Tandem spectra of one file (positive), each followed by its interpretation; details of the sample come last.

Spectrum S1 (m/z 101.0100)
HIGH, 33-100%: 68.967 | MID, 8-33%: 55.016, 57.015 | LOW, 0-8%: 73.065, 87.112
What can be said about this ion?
Reads as inorganic or metal-containing ion. This scan alone may not settle the call. Estimated probability 0.78. tR 1.5 min.

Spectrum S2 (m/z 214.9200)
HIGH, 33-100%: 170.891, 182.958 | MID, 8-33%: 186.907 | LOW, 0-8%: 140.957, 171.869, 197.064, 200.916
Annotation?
Reads as inorganic or metal-containing ion. This scan alone may not settle the call. Estimated probability 0.78. tR 1.6 min.

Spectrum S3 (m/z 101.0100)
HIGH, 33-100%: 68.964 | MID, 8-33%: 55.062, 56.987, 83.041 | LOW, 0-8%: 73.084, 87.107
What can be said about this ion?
Reads as inorganic or metal-containing ion. This scan alone may not settle the call. Estimated probability 0.78. tR 1.6 min.

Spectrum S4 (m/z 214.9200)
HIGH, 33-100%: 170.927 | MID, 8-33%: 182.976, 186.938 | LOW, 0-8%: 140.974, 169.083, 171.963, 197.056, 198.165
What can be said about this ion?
Reads as inorganic or metal-containing ion. Estimated probability 0.80. tR 1.7 min.

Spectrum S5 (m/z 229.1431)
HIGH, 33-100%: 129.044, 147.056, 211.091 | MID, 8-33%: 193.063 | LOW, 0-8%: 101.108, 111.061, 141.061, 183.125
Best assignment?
The ion is C12H21O4+. This scan alone may not settle the call. Some main peaks are unassigned, so the spectrum may be mixed. tR 1.5 min.

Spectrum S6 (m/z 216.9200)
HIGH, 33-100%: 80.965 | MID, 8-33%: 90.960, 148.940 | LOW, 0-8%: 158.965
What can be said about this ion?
Reads as inorganic or metal-containing ion. Estimated probability 0.80. tR 1.8 min.

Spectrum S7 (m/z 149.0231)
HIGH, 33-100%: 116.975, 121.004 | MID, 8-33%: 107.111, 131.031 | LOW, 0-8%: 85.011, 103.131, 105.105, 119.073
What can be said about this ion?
Ion formula probably C8H5O3+. This scan alone may not settle the call. Some main peaks are unassigned, so the spectrum may be mixed. tR 1.5 min.

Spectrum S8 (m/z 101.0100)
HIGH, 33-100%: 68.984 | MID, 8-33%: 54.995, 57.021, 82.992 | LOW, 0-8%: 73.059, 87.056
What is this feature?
Reads as inorganic or metal-containing ion. This scan alone may not settle the call. Estimated probability 0.78. tR 1.5 min.

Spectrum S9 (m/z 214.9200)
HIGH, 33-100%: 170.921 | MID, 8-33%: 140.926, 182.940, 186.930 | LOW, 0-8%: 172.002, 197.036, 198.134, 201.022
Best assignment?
Reads as inorganic or metal-containing ion. This scan alone may not settle the call. Estimated probability 0.78. tR 1.6 min.

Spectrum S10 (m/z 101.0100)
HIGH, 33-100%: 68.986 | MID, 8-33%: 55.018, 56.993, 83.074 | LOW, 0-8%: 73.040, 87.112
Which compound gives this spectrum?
Reads as inorganic or metal-containing ion. This scan alone may not settle the call. Estimated probability 0.70. tR 1.5 min.

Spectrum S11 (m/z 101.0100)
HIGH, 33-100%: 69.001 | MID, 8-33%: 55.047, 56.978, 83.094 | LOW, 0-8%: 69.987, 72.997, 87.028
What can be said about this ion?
Reads as inorganic or metal-containing ion. This scan alone may not settle the call. Estimated probability 0.78. tR 1.6 min.

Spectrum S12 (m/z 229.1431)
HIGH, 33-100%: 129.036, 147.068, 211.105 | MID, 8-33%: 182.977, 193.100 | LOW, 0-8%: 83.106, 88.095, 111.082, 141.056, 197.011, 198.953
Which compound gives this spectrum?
The ion is C12H21O4+. This scan alone may not settle the call. Some main peaks are unassigned, so the spectrum may be mixed. tR 1.5 min.

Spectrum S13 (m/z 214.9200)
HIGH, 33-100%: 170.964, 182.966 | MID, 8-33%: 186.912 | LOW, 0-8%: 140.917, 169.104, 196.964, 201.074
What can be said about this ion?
Reads as inorganic or metal-containing ion. This scan alone may not settle the call. Estimated probability 0.78. tR 1.6 min.

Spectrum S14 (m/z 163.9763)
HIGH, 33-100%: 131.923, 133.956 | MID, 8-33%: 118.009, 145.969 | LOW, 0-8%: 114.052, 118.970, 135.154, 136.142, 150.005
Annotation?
Reads as inorganic or metal-containing ion. This scan alone may not settle the call. Estimated probability 0.78. tR 1.5 min.

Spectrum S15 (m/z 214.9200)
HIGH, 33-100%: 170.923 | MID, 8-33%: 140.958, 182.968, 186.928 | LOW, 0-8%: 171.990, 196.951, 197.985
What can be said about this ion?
Reads as inorganic or metal-containing ion. This scan alone may not settle the call. Estimated probability 0.78. tR 1.6 min.

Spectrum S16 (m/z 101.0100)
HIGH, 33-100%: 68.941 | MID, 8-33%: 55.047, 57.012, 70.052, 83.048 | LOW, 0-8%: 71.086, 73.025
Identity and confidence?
Reads as inorganic or metal-containing ion. This scan alone may not settle the call. Estimated probability 0.78. tR 1.7 min.

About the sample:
Organism or sample type: Homo sapiens
MS platform: LTQ Orbitrap Velos (Thermo Scientific)
Material: maternal plasma
Dataset: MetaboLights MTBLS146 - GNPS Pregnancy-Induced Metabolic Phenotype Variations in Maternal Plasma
